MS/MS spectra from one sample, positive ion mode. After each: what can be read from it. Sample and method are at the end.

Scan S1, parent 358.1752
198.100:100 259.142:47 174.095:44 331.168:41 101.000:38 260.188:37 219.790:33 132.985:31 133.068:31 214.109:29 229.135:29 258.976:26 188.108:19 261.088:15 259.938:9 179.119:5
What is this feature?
[M+H]+ of C19H23N3O4, probably DX-52-1, COc1cccc2c1C(CO)N1C(C#N)C3CC(C(=O)O)C(C1C2)N3C. Confidence 0.77. tR 75 s.
Peak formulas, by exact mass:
  331.168 = C18H23N2O4+ loss of HCN
  261.088 = C13H13N2O4+ loss of C6H11N
  229.135 = C14H17N2O+
  214.109 = C10H16NO4+
  188.108 = C12H14NO+
  179.119 = C10H15N2O+
  101.000 = C2HN2O3+
Ranked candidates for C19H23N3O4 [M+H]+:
  DX-52-1, COc1cccc2c1C(CO)N1C(C#N)C3CC(C(=O)O)C(C1C2)N3C 0.77
  other 0.23

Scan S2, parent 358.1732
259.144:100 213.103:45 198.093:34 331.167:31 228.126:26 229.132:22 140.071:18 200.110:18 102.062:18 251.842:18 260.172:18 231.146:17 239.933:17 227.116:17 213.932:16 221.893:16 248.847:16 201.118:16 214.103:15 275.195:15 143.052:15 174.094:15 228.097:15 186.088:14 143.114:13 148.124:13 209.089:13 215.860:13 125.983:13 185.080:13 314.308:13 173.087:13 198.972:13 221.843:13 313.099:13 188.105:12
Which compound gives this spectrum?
[M+H]+ of C19H23N3O4, probably DX-52-1, COc1cccc2c1C(CO)N1C(C#N)C3CC(C(=O)O)C(C1C2)N3C. Confidence 0.83. tR 177 s.
Peak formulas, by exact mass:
  331.167 = C18H23N2O4+ loss of HCN
  259.144 = C15H19N2O2+ loss of C4H5NO2
  229.132 = C14H17N2O+
  228.126 = C11H18NO4+
  228.097 = C9H14N3O4+
  213.103 = C13H13N2O+
  198.093 = C13H12NO+
  186.088 = C7H12N3O3+
  140.071 = C7H10NO2+
  125.983 = C4NO4+
Ranked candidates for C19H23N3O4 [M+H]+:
  DX-52-1, COc1cccc2c1C(CO)N1C(C#N)C3CC(C(=O)O)C(C1C2)N3C 0.83
  other 0.17

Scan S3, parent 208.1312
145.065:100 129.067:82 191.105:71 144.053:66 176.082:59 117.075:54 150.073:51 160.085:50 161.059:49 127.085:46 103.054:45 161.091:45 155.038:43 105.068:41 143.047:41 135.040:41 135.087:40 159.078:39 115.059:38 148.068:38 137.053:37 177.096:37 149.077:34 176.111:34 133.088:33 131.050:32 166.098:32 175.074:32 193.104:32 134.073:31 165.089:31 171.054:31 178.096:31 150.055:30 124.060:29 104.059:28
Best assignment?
Tentative composition C12H18NO2+. Some main peaks are unassigned, so the spectrum may be mixed. tR 180 s.

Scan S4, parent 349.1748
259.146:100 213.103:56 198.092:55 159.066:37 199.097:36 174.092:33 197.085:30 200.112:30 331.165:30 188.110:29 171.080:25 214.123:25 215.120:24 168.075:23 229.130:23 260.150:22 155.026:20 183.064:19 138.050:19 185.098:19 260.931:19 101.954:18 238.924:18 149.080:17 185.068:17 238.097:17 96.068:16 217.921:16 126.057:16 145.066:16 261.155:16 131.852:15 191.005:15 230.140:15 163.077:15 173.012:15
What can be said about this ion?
Neutral losses: H2O to 331.165. Candidate ion formulas, none certain: C18H25N2O5+ (score 0.75, explains 91%). The first would be C18H24N2O5 as [M+H]+. Assuming C18H25N2O5+: main product ions: 331.165 C18H23N2O4+, 259.146 C15H19N2O2+, 230.140 C11H20NO4+, 215.120 C13H15N2O+, 214.123 C14H16NO+, 213.103 C13H13N2O+, 199.097 C10H15O4+, 198.092 C13H12NO+, 188.110 C12H14NO+, 185.098 C13H13O+, 183.064 C9H11O4+, 174.092 C11H12NO+, 171.080 C12H11O+, 163.077 C10H11O2+, 159.066 C7H11O4+, 149.080 C6H13O4+, 145.066 C10H9O+, 126.057 C6H8NO2+. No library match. tR 194 s.

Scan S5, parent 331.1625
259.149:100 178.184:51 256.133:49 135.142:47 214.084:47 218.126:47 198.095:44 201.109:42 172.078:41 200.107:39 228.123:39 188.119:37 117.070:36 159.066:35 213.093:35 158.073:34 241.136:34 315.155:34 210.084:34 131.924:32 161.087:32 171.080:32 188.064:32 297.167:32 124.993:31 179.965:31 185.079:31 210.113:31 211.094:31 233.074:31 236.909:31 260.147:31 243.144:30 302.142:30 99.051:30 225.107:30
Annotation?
Tentative composition C18H23N2O4+. Possibly formed in the source. Some main peaks are unassigned, so the spectrum may be mixed. tR 197 s.

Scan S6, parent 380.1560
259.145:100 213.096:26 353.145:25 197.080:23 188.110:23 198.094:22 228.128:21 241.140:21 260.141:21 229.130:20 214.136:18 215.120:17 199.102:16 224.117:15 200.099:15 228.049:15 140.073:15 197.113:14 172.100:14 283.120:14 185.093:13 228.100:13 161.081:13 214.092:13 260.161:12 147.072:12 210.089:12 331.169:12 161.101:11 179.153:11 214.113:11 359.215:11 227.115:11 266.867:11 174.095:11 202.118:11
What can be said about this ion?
[M+Na]+ of C19H23N3O4; best candidate, uncertain: DX-52-1, COc1cccc2c1C(CO)N1C(C#N)C3CC(C(=O)O)C(C1C2)N3C. Confidence 0.60. tR 202 s.
Peak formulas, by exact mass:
  353.145 = C18H22N2NaO4+ loss of HCN
  331.169 = C18H23N2O4+ loss of CNNa
  229.130 = C12H18N2NaO+
  227.115 = C12H16N2NaO+
  215.120 = C13H15N2O+
  200.099 = C6H15N3NaO3+
  198.094 = C13H12NO+
  161.081 = C7H13O4+
Ranked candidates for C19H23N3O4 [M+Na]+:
  DX-52-1, COc1cccc2c1C(CO)N1C(C#N)C3CC(C(=O)O)C(C1C2)N3C 0.60
  other 0.40

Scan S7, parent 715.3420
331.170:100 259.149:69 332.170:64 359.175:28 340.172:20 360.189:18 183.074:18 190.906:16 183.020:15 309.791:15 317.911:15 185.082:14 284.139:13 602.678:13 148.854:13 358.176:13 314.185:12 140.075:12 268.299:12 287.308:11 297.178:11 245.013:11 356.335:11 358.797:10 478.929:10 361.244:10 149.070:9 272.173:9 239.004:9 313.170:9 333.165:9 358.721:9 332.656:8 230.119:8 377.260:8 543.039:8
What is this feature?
[2M+H]+ of C19H23N3O4; best candidate, uncertain: DX-52-1, COc1cccc2c1C(CO)N1C(C#N)C3CC(C(=O)O)C(C1C2)N3C. This ion alone may not settle the call. Confidence 0.53. tR 203 s.
Peak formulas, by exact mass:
  297.178 = C10H25N4O6+
  245.013 = C6H5N4O7+
  230.119 = C14H16NO2+

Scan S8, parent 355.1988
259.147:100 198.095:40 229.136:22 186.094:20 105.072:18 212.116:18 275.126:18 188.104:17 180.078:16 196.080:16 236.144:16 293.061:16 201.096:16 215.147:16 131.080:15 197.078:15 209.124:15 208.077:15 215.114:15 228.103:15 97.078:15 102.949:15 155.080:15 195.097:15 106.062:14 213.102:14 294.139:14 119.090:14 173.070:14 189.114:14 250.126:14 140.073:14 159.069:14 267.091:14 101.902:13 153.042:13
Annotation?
Tentative composition C21H27N2O3+. This scan alone may not settle the call. Confidence 0.70. tR 206 s.
Peak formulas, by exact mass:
  236.144 = C17H18N+
  229.136 = C14H17N2O+
  228.103 = C14H14NO2+
  213.102 = C13H13N2O+
  208.077 = C14H10NO+
  186.094 = C12H12NO+
  173.070 = C10H9N2O+
  155.080 = C7H11N2O2+
  140.073 = C7H10NO2+
  131.080 = C5H11N2O2+
  97.078 = C5H9N2+

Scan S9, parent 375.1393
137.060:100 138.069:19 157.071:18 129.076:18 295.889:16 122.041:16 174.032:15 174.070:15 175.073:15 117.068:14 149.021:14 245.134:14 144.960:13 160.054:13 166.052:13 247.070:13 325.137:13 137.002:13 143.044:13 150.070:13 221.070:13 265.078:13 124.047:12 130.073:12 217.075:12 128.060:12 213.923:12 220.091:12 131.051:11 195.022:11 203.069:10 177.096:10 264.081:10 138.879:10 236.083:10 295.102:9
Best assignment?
Tentative composition C20H23O7+. This scan alone may not settle the call. Some main peaks are unassigned, so the spectrum may be mixed. tR 234 s.

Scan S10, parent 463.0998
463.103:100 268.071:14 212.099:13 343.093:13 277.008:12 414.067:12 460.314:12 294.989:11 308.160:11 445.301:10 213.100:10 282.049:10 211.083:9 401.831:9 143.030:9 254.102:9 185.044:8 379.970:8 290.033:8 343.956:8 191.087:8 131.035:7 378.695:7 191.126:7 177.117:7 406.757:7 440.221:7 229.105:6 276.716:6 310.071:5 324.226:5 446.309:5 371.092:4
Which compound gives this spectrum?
The ion is C23H21ClN2NaO5+. This ion alone may not settle the call. tR 243 s.

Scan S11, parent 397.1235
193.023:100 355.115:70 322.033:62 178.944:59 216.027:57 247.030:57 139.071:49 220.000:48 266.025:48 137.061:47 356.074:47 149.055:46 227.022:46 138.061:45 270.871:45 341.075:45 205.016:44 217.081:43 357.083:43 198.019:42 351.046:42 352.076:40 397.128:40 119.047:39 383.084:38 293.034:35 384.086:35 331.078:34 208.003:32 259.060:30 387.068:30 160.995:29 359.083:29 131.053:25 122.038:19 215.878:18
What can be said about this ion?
Tentative composition C20H22NaO7+. This ion alone may not settle the call. Some main peaks are unassigned, so the spectrum may be mixed. tR 246 s.

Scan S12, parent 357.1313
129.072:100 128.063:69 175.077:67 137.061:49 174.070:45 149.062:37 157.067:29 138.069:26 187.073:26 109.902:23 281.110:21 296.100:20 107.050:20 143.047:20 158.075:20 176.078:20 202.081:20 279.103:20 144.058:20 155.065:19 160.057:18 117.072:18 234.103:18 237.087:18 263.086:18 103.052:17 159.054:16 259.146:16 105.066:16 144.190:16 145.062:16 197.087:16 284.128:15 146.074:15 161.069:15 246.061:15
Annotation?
Tentative composition C20H21O6+. This ion alone may not settle the call. Some main peaks are unassigned, so the spectrum may be mixed. tR 247 s.

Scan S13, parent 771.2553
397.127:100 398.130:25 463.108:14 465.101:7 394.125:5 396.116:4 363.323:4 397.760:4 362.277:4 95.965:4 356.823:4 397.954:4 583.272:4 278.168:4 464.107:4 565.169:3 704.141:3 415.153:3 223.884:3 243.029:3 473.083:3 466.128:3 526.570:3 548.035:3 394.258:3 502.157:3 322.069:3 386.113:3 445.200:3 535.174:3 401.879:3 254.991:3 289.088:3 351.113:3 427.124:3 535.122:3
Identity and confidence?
Ion C40H44NaO14+, likely [2M+Na]+ of C20H22O7; structure open. This ion alone may not settle the call. Confidence 0.80. tR 247 s.

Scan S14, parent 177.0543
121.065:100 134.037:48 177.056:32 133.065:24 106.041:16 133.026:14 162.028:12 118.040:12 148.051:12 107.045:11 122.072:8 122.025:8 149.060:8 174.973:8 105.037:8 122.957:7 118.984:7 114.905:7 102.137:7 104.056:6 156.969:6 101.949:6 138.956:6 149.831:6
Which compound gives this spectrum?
Ion C10H9O3+, likely [M+H]+ of C10H8O3; structure open. This scan alone may not settle the call. Confidence 0.88. tR 249 s.
Peak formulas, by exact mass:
  177.056 = C10H9O3+ (precursor)
  149.060 = C9H9O2+ loss of CO
  133.065 = C9H9O+ loss of CO2
  121.065 = C8H9O+ loss of C2O2
Ranked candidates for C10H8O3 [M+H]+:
  herniarin, COc1ccc2ccc(=O)oc2c1 0.12
  5-methoxycyclohepta[c]furan-6-one, COc1cc2cocc2ccc1=O 0.07
  6-methoxycoumarin, COc1ccc2oc(=O)ccc2c1 0.07
  other 0.74

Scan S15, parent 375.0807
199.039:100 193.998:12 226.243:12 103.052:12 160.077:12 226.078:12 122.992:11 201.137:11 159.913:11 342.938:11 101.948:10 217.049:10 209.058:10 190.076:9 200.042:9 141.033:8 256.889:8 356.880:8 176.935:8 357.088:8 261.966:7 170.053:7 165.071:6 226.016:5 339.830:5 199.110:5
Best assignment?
[2M+Na]+ of C10H8O3; a weak lead is herniarin, COc1ccc2ccc(=O)oc2c1 or something close to it. This ion alone may not settle the call. Confidence 0.63. tR 255 s.
Peak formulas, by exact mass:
  209.058 = C12H10NaO2+
  165.071 = C13H9+
  122.992 = C2H3O6+

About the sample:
Acquired on: maXis
Study design: Spectral library of NIH Natural Product Library compounds, each acquired as a single pure compound at 10 µM in methanol by LC-MS/MS. There is no biological comparison; the runs serve as reference spectra.
Material: natural product library compound MLS000876964
Method: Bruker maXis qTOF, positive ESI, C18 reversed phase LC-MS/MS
Run type: standard
Project: NIH Natural Products Library
Repository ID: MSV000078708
